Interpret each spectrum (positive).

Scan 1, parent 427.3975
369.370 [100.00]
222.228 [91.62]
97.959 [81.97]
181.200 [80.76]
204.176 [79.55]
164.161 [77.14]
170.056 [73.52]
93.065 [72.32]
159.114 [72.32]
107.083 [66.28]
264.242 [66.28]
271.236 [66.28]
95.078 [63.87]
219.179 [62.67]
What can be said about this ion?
Tentative composition C30H51O+. This scan alone may not settle the call. Much of the strong signal is not assigned to this ion. RT = 9.3 min

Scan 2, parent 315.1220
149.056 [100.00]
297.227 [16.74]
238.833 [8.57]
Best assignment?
Tentatively 2-[2-(2-prop-2-ynoxyethoxy)ethoxy]ethyl benzoate, C#CCOCCOCCOCCOC(=O)c1ccccc1 or a related isomer (C16H20O5, [M+Na]+). This scan alone may not settle the call. Estimated probability 0.50. RT = 9.3 min.
Fragment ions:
- 149.056 C7H10NaO2+
Ranked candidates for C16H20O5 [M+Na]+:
- 2-[2-(2-prop-2-ynoxyethoxy)ethoxy]ethyl benzoate, C#CCOCCOCCOCCOC(=O)c1ccccc1: 31%
- other: 69%

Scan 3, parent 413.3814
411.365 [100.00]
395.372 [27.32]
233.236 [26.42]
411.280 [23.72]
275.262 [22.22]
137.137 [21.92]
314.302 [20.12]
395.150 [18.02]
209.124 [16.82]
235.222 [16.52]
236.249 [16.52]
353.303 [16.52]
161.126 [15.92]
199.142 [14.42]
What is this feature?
Tentative composition C29H49O+. This scan alone may not settle the call. RT = 9.3 min

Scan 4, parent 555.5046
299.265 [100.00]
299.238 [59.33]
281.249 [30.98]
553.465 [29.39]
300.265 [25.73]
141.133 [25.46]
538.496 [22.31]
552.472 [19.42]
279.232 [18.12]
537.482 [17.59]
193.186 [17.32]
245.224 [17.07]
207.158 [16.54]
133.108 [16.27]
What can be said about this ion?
No confident match or formula. RT = 9.4 min

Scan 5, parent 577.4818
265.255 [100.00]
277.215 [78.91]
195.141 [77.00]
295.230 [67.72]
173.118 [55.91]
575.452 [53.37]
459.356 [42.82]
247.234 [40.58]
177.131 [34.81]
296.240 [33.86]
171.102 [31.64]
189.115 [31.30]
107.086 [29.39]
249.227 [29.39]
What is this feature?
Tentative composition C36H65O5+. This scan alone may not settle the call. Much of the strong signal is not assigned to this ion. RT = 9.4 min

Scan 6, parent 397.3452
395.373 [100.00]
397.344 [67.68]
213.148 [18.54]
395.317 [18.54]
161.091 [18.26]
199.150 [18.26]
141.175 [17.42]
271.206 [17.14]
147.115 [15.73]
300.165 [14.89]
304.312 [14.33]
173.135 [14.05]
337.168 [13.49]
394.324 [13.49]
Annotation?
Tentative composition C28H45O+. This scan alone may not settle the call. Much of the strong signal is not assigned to this ion. RT = 9.4 min

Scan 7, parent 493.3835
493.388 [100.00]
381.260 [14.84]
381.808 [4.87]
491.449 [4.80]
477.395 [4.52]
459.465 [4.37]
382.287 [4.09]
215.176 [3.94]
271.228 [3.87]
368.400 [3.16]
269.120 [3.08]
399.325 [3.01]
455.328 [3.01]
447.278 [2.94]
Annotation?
Tentative composition C28H54NaO5+. This scan alone may not settle the call. RT = 9.5 min

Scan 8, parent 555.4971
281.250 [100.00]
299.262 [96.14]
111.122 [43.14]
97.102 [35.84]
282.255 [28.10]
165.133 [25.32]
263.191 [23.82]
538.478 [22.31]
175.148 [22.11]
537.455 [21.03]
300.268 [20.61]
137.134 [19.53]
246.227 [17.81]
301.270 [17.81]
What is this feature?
Tentative composition C34H67O5+. RT = 9.5 min

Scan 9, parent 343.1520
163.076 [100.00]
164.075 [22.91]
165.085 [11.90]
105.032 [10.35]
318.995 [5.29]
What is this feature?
Tentatively Di(propylene glycol) dibenzoate, CC(COCC(C)OC(=O)c1ccccc1)OC(=O)c1ccccc1 (C20H22O5, [M+H]+). Likely class: Benzene and substituted derivatives. Estimated probability 0.61. RT = 9.8 min.
Fragment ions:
- 163.076 C10H11O2+
- 105.032 C7H5O+
Ranked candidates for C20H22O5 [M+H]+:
- Di(propylene glycol) dibenzoate, CC(COCC(C)OC(=O)c1ccccc1)OC(=O)c1ccccc1: 61%
- 2-(2-benzoyloxypropoxy)propyl benzoate, CC(COC(=O)c1ccccc1)OCC(C)OC(=O)c1ccccc1: 11%
- 3-(3-benzoyloxypropoxy)propyl benzoate, O=C(OCCCOCCCOC(=O)c1ccccc1)c1ccccc1: 10%
- 2-(1-benzoyloxypropan-2-yloxy)propyl benzoate, CC(COC(=O)c1ccccc1)OC(C)COC(=O)c1ccccc1: 9%
- other: 9%

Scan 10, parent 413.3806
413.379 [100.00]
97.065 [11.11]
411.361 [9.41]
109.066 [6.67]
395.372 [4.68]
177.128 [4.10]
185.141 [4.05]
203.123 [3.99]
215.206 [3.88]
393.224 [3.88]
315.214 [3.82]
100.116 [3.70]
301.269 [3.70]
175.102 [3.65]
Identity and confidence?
Tentative composition C29H49O+. This scan alone may not settle the call. RT = 9.8 min

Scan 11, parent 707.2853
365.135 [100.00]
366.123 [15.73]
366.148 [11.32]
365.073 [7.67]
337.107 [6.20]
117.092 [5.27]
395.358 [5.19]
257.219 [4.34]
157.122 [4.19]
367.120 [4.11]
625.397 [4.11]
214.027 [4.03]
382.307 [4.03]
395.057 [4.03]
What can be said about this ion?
No annotation. RT = 9.8 min

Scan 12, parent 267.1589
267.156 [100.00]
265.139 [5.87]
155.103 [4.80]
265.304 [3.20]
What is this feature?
The ion is C13H24NaO4+. This scan alone may not settle the call. RT = 9.9 min

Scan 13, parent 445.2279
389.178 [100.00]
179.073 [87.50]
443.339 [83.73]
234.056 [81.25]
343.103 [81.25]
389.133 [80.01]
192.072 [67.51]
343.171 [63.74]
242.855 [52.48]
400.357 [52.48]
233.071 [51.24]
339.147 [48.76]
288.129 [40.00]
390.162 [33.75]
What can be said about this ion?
Tentative composition C20H39NaO7P+. This scan alone may not settle the call. RT = 9.9 min

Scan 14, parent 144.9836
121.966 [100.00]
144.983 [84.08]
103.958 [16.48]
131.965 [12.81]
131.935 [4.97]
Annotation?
Tentative composition C5H2N2NaS+. This scan alone may not settle the call. Much of the strong signal is not assigned to this ion. RT = 9.9 min

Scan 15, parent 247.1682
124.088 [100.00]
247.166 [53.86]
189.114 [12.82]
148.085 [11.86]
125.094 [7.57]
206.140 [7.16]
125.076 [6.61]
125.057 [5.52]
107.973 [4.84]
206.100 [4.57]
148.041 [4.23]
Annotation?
Tentative composition C12H19N6+. This scan alone may not settle the call. Estimated probability 0.87. RT = 9.9 min.
Fragment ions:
- 247.166 C12H19N6+ (precursor)
- 206.140 C10H16N5+ (C2H3N lost)
- 189.114 C10H13N4+ (C2H6N2 lost)
- 124.088 C6H10N3+

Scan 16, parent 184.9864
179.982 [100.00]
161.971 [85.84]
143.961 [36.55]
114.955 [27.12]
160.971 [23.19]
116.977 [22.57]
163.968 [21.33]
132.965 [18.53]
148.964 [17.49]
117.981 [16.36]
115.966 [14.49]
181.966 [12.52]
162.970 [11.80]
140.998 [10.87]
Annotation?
Likely inorganic or metal-containing ion. This scan alone may not settle the call. Estimated probability 0.77. RT = 10.0 min

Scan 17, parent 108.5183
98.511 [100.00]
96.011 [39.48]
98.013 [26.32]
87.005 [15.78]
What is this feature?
Likely inorganic or metal-containing ion. This scan alone may not settle the call. Estimated probability 0.78. RT = 10.0 min

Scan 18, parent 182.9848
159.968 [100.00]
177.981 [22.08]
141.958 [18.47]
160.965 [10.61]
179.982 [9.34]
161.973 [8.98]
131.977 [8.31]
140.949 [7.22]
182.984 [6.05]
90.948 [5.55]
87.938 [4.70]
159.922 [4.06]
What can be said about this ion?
Likely inorganic or metal-containing ion. This scan alone may not settle the call. Estimated probability 0.78. RT = 10.0 min

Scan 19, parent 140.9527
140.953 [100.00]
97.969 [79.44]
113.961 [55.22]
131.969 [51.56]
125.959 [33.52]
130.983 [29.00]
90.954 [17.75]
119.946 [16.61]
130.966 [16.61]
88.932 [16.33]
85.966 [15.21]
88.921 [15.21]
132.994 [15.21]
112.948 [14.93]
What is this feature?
Likely inorganic or metal-containing ion. This scan alone may not settle the call. Estimated probability 0.76. RT = 10.0 min

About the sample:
Species: Homo sapiens
Mass spectrometer: maXis
Preparation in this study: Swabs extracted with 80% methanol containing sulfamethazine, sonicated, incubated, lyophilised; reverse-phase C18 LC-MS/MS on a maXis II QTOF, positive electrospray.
This injection: method: reverse phase C18, positive ESI, maXis II; treatment: decomposition of donor body outdoors; extract: 80% methanol; clinical group: deceased; material: skin swab
Title: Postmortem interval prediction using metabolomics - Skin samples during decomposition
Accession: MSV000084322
